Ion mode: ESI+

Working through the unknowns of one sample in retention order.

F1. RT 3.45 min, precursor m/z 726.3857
low [0-5%]	211.1224 [C14H15N2+] 314.1650 [C21H20N3+] 342.1587 [C22H20N3O+] 542.2826 601.3023 [C34H41N4O6+] 724.3685
mid [5-20%]	150.0911 [C9H12NO+] 309.1241 [C18H17N2O3+] 343.1657 [C19H23N2O4+] 344.1723 [C17H22N5O3+] 416.1957 [C25H26N3O3+] 541.2802 [C32H37N4O4+] 599.2863 [C34H39N4O6+]
top [50-100%]	726.3861 [precursor]
Result: Ion formula probably C41H52N5O7+. Confidence 0.54.

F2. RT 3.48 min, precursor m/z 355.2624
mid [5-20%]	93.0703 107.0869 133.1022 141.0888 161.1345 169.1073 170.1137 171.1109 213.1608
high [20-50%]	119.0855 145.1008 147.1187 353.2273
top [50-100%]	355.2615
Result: Composition C24H35O2+; not identified further.

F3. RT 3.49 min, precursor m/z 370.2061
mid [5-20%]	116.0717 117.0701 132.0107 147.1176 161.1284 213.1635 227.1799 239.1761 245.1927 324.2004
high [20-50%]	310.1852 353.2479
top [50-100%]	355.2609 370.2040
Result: Ion formula probably C19H32NO4S+. A better scan would help confirm this.

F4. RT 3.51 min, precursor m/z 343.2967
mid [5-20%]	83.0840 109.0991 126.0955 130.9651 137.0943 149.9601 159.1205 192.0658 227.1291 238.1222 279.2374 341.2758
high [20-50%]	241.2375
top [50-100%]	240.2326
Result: Composition C19H39N2O3+; not identified further. A better scan would help confirm this. Some main peaks are unassigned, so the spectrum may be mixed.

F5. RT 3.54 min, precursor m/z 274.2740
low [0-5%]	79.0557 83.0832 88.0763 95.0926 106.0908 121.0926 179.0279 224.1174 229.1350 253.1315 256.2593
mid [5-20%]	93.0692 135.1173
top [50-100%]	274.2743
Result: Composition C16H36NO2+; not identified further.

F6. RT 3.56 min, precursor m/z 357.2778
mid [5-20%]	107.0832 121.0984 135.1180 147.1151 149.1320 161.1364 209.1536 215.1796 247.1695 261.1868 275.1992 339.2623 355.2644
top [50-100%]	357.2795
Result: Composition C24H37O2+; not identified further.

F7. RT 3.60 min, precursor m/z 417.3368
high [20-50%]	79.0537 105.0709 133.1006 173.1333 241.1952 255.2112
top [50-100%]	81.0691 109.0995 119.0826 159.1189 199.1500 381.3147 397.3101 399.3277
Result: Composition C27H45O3+; not identified further.

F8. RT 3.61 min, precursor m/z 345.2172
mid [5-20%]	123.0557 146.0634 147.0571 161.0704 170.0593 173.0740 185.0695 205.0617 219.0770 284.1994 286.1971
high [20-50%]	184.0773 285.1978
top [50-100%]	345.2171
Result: Ion formula probably C20H29N2O3+. A better scan would help confirm this.

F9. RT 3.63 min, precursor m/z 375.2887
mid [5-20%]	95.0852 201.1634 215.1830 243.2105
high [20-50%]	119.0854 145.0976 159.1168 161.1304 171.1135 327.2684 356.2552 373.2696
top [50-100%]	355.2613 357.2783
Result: Composition C24H39O3+; not identified further.

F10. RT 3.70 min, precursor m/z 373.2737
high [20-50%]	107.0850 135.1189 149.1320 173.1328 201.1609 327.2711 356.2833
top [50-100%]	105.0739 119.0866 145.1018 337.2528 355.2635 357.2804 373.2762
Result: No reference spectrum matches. Formula: undetermined. Mass differences fit H2O to 355.2635, 2 H2O to 337.2528. By mass alone: 173.1328 C13H17+, 149.1320 C11H17+, 107.0850 C8H11+.

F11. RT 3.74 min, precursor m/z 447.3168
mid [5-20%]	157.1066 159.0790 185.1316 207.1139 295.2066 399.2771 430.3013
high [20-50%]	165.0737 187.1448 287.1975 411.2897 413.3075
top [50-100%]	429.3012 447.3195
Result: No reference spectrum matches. Formula: undetermined.

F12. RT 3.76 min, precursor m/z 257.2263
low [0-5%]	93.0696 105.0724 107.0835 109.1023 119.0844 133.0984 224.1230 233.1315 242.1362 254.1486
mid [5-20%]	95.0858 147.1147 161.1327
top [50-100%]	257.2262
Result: Ion formula probably C19H29+.

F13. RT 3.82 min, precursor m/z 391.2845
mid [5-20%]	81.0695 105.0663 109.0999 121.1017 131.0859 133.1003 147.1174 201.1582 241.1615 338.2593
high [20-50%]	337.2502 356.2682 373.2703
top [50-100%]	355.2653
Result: C24H39O4+; most likely C24H38O4 as [M+H]+. No structure assigned.

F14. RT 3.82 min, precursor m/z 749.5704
low [0-5%]	373.2237
mid [5-20%]	81.0677 119.0824 133.0983 135.1162 [C10H15+] 149.1348 181.1253 201.1690 215.1837 243.2104 [C18H27+] 261.1878 339.2705
high [20-50%]	358.2855 [C24H38O2+•]
top [50-100%]	357.2778 [C24H37O2+]
Result: Composition C48H77O6+; not identified further. A better scan would help confirm this. Confidence 0.95.

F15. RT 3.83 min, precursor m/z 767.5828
mid [5-20%]	121.1005 [C9H13+] 135.1166 [C10H15+] 147.1184 161.1334 175.1482 [C13H19+] 201.1626 243.2110 [C18H27+] 247.1699 [C16H23O2+] 339.2696 373.2717 376.2909
high [20-50%]	358.2826 375.2884 [C24H39O3+]
top [50-100%]	357.2784 [C24H37O2+]
Result: [M+H]+ of C48H78O7; a weak lead is CC(CCC(=O)OC1CCC2(C)C(CCC3C2CC(O)C2(C)C(C(C)CCC(=O)O)CCC32)C1)C1CCC2C3CCC4CC(O)CCC4(C)C3CC(O)C12C or something close to it. Confidence 0.52.
Candidates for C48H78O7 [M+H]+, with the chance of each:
  CC(CCC(=O)OC1CCC2(C)C(C1)CC(O)C1C2CCC2(C)C(C(C)CCC(=O)O)CCC12)C1CCC2C3C(O)CC4CC(O)CCC4(C)C3CCC12C: 0.12
  CC(CCC(=O)OC1CCC2(C)C(CCC3C2CC(O)C2(C)C(C(C)CCC(=O)O)CCC32)C1)C1CCC2C3CCC4CC(O)CCC4(C)C3CC(O)C12C: 0.08
  CC(CCC(=O)O)C1CCC2C3C(O)CC4CC(OC(=O)CCC(C)C5CCC6C7CCC8CC(O)CCC8(C)C7CC(O)C56C)CCC4(C)C3CCC12C: 0.03
  CC(CCC(=O)OC1CCC2(C)C(C1)CC(O)C1C2CCC2(C)C(C(C)CCC(=O)O)CCC12)C1CCC2C3CC(O)C4CC(O)CCC4(C)C3CCC12C: 0.03
  CC(CCC(=O)OC1CC2CC(O)CCC2(C)C2CCC3(C)C(C(C)CCC(=O)O)CCC3C12)C1CCC2C3C(O)CC4CC(O)CCC4(C)C3CCC12C: 0.03
  something else: 0.71

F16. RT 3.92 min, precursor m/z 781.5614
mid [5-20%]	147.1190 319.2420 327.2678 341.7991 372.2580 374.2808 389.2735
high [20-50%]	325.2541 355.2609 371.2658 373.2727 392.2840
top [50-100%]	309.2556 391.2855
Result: Composition C48H77O8+; not identified further.

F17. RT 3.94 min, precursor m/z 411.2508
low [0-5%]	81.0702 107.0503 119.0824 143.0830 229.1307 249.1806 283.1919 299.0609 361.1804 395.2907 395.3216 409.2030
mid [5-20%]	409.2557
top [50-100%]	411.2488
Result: Ion formula probably C24H36NaO4+.

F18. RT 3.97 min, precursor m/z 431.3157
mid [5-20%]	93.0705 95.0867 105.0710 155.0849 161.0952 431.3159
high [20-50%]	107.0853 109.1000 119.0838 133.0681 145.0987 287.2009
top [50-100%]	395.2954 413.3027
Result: Composition C27H43O4+; not identified further.

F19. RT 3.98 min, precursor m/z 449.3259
mid [5-20%]	115.0746 [C6H11O2+] 145.1047 225.1654 269.1910 288.2022 306.2137 396.2975 414.3091 431.3121
high [20-50%]	395.2934 [C27H39O2+ (3 H2O lost)] 413.3061 [C27H41O3+ (2 H2O lost)]
top [50-100%]	287.2003 [C19H27O2+] 305.2116 [C19H29O3+] 449.3266 [precursor]
Result: C27H45O5+; most likely C27H44O5 as [M+H]+. No structure assigned. Confidence 0.88.
Candidates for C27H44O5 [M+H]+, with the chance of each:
  Agigenin, CC1CCC2(OC1)OC1CC3C4CC(O)C5CC(O)C(O)CC5(C)C4CCC3(C)C1C2C: 0.18
  CC1CCC2(OC1)OC1CC3C4CCC5CC(O)CCC5(C)C4C(O)C(O)C3(C)C1C2C: 0.06
  Digitogenin, CC1CCC2(OC1)OC1C(O)C3C4CCC5CC(O)C(O)CC5(C)C4CCC3(C)C1C2C: 0.04
  CC1CCC2(OC1)OC1CC3C4CC(O)C5CC(O)CC(O)C5(C)C4CCC3(C)C1C2C: 0.03
  something else: 0.69

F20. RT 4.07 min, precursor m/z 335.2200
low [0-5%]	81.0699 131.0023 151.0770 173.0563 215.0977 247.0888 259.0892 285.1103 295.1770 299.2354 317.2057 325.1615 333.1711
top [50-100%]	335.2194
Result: Ion formula probably C18H32NaO4+. A better scan would help confirm this.

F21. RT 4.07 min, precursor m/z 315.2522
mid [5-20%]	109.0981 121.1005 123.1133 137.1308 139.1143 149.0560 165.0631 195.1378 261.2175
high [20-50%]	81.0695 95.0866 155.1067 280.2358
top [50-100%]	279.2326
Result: C18H35O4+; most likely C18H34O4 as [M+H]+. No structure assigned.

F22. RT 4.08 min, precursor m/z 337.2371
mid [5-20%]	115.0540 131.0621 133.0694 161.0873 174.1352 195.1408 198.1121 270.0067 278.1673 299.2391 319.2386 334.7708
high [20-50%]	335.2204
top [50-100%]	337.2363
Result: Ion formula probably C20H33O4+.

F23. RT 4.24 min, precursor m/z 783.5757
mid [5-20%]	133.1010 [C10H13+] 135.1162 [C10H15+] 161.1318 [C12H17+] 215.1793 [C16H23+] 247.1688 [C16H23O2+] 337.2538 [C24H33O+] 339.2680 [C24H35O+] 356.2666 374.2778 375.2870
high [20-50%]	358.2817
top [50-100%]	355.2632 [C24H35O2+] 357.2778 [C24H37O2+] 373.2732 [C24H37O3+]
Result: [M+H]+ of C48H78O8; a weak lead is CC(CCC(=O)O)C1CCC2C3C(O)CC4CC(OC(=O)CCC(C)C5CCC6C7C(O)CC8CC(O)CCC8(C)C7CC(O)C56C)CCC4(C)C3CCC12C or something close to it. Confidence 0.51.
Candidates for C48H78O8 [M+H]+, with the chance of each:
  CC(CCC(=O)O)C1CCC2C3C(O)CC4CC(OC(=O)CCC(C)C5CCC6C7C(O)CC8CC(O)CCC8(C)C7CC(O)C56C)CCC4(C)C3CCC12C: 0.38
  CC(CCC(=O)OC1CCC2(C)C(C1)CC(O)C1C2CC(O)C2(C)C(C(C)CCC(=O)O)CCC12)C1CCC2C3CCC4CC(O)CCC4(C)C3CC(O)C12C: 0.10
  CC(CCC(=O)OC1CCC2(C)C(C1)CC(O)C1C2CC(O)C2(C)C(C(C)CCC(=O)O)CCC12)C1CCC2C3C(O)CC4CC(O)CCC4(C)C3CCC12C: 0.07
  something else: 0.45

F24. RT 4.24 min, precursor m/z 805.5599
mid [5-20%]	415.2832
high [20-50%]	414.2679
top [50-100%]	413.2664 [C24H38NaO4+]
Result: [M+Na]+ of C48H78O8; a weak lead is CC(CCC(=O)O)C1CCC2C3C(O)CC4CC(OC(=O)CCC(C)C5CCC6C7C(O)CC8CC(O)CCC8(C)C7CC(O)C56C)CCC4(C)C3CCC12C or something close to it. This ion alone may not settle the call. Confidence 0.51.

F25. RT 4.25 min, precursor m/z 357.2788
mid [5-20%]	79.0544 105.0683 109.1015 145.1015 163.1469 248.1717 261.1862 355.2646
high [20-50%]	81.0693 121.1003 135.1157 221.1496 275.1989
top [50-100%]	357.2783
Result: Composition C24H37O2+; not identified further. May be an in-source fragment.

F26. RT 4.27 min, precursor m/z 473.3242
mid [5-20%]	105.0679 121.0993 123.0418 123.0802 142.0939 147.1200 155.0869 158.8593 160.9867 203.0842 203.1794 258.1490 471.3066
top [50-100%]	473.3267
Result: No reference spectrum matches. Formula: undetermined. By mass alone: 123.0802 C8H11O+.

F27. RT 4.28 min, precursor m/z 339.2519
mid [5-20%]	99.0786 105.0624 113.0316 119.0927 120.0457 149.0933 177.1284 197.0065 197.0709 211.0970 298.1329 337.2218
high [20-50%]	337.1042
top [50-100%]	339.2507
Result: Ion formula probably C18H36NaO4+. This ion alone may not settle the call.

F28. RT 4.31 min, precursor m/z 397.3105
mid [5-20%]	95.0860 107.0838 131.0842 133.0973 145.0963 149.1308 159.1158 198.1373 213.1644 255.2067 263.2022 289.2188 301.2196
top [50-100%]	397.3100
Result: Ion formula probably C27H41O2+.

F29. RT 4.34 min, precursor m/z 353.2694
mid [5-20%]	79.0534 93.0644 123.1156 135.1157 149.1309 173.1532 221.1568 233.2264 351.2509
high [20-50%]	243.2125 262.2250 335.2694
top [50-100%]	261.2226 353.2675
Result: Ion formula probably C21H37O4+.
